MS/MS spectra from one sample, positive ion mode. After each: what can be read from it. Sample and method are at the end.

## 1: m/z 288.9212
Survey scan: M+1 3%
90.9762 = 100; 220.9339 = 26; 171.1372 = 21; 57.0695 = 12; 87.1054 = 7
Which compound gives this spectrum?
No confident formula. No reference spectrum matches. RT 9.9 min. Energy setting: 35.

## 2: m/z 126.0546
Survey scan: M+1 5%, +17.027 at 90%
126.0544 = 100 C6H8NO2+ (precursor); 84.9593 = 28; 56.9645 = 17; 53.0383 = 10 C4H5+ (loss of C2H3NO2); 81.0331 = 9 C5H5O+ (loss of CH3NO)
108.0439 = 9 C6H6NO+ (loss of H2O); 71.0124 = 6 C3H3O2+ (loss of C3H5N); 56.0492 = 6 C3H6N+ (loss of C3H2O2); 102.9698 = 6; 80.0492 = 6 C5H6N+ (loss of CH2O2)
68.9968 = 3 C3HO2+ (loss of C3H7N); 70.0648 = 3 C4H8N+ (loss of C2O2); 54.0336 = 3 C3H4N+ (loss of C3H4O2); 55.0175 = 3 C3H3O+ (loss of C3H5NO)
Identity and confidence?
Ion C6H8NO2+, likely [M+H]+ of C6H7NO2; structure open. Confidence 0.80. RT 9.9 min. Energy setting: 35.
Candidates for C6H7NO2 [M+H]+, with the chance of each: 7-methyl-4H-1,4-oxazepin-5-one, CC1=CC(=O)NC=CO1 9% | 2-methyl-4H-1,4-oxazepin-5-one, CC1=CNC(=O)C=CO1 6% | Cc1occc(=O)c1N (in silico) 4% | 2-methyl-1,4-oxazepin-6-ol, CC1=CN=CC(O)=CO1 3% | Cc1c(N)occc1=O (in silico) 3% | none of these 75%

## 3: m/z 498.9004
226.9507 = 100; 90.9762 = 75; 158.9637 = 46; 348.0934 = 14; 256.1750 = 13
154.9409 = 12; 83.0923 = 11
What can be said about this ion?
Likely salt cluster ion: C7H3O10F6Na6+. Confidence 0.96. RT 9.9 min. Energy setting: 35.

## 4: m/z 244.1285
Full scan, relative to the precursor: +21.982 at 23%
70.0648 = 100 C4H8N+; 127.0861 = 35 C6H11N2O+; 187.1069 = 22 C8H15N2O3+ (loss of C2H3NO); 169.1620 = 13; 199.1465 = 11
Identity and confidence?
Ion C10H18N3O4+, likely [M+H]+ of C10H17N3O4; structure open. Confidence 0.71. RT 9.9 min. Energy setting: 35.
Candidates for C10H17N3O4 [M+H]+, with the chance of each: Gly-Pro-Ala, CC(NC(=O)C1CCCN1C(=O)CN)C(=O)O 34% | COC(=O)CNC(=O)C1CCCN1C(=O)CN (in silico) 4% | none of these 62%

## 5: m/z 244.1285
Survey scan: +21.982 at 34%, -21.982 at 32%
70.0648 = 100 C4H8N+; 127.0863 = 26 C6H11N2O+; 221.8229 = 19; 72.8832 = 19
Best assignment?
Ion C10H18N3O4+, likely [M+H]+ of C10H17N3O4; structure open. Class: Carboxylic acids and derivatives. Confidence 0.72. RT 9.9 min. Energy setting: 35.
Candidates for C10H17N3O4 [M+H]+, with the chance of each: Gly-Pro-Ala, CC(NC(=O)C1CCCN1C(=O)CN)C(=O)O 43% | none of these 57%

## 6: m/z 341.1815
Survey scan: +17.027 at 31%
70.0648 = 100 C4H8N+; 116.0701 = 97 C5H10NO2+; 215.1546 = 59; 62.9549 = 56
Identity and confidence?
Ion C15H25N4O5+, likely [M+H]+ of C15H24N4O5; structure open. Class: Polypeptides. A better scan would help confirm this. Confidence 0.93. RT 9.9 min. Energy setting: 35.
Candidates for C15H24N4O5 [M+H]+, with the chance of each: CC(NC(=O)C1CCCN1)C(=O)NCC(=O)N1CCCC1C(=O)O (in silico) 21% | none of these 79%

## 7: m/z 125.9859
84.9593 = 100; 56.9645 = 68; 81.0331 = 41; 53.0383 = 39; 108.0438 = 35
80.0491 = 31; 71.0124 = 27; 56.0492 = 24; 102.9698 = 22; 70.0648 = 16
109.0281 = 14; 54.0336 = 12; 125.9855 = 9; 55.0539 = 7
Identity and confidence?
No confident formula. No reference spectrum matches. The spectrum may be mixed. RT 9.9 min. Energy setting: 35.

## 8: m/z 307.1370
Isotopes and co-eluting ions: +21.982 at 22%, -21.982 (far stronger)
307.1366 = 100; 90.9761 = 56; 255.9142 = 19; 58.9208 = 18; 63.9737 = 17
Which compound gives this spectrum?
Best ion formula, uncertain: C12H20N4NaO4+. A better scan would help confirm this. Much of the strong signal is not assigned to this ion. RT 9.9 min. Energy setting: 35.

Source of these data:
Organism or sample type: Homo sapiens
Acquired on: Obitrap ID-X Tribrid
This injection: material: tibial bone; time: 219 days post-mortem; clinical group: deceased body donor; decomposition stage: Skeletonised; method: HILIC, positive ESI, metabolomics
Data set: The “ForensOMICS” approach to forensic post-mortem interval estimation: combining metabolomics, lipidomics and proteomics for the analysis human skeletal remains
